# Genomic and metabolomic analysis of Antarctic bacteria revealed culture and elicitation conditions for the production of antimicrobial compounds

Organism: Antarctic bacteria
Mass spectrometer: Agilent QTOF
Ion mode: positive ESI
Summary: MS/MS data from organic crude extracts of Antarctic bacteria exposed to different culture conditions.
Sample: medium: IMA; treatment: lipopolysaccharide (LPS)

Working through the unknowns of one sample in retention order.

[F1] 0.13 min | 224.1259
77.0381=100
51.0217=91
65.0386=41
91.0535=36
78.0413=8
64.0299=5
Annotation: Ion formula probably C12H18NO3+. A better scan would help confirm this.

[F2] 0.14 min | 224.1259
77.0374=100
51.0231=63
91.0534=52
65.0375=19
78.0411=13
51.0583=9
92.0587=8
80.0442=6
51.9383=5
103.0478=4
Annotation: Ion formula probably C12H18NO3+. A better scan would help confirm this.

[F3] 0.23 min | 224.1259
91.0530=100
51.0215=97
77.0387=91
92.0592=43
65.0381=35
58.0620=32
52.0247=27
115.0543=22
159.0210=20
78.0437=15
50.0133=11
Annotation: The ion is C12H18NO3+. A better scan would help confirm this.

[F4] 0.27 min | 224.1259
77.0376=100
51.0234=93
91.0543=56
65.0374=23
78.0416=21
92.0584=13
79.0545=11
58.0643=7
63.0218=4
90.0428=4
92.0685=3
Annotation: Ion formula probably C12H18NO3+. A better scan would help confirm this.

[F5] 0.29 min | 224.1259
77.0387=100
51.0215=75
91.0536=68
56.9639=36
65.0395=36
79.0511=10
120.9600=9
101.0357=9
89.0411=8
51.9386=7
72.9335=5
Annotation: The ion is C12H18NO3+. A better scan would help confirm this.

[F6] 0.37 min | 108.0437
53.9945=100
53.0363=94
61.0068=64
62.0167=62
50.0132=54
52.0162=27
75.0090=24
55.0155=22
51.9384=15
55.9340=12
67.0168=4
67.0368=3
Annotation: The ion is C6H6NO+. A better scan would help confirm this. Some main peaks are unassigned, so the spectrum may be mixed.

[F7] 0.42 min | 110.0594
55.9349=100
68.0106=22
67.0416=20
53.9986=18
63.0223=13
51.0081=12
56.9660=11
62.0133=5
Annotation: Fragment formulas: 63.0223 C5H3+, 53.9986 C2NO+. Ion C6H8NO+, likely [M+H]+ of C6H7NO; structure open. Some main peaks are unassigned, so the spectrum may be mixed.

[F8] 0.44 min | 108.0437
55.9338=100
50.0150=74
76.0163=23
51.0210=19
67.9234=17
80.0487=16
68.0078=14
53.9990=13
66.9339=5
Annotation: Losses from the precursor: CO to 80.0487. The ion is C6H6NO+. A better scan would help confirm this. Some main peaks are unassigned, so the spectrum may be mixed.
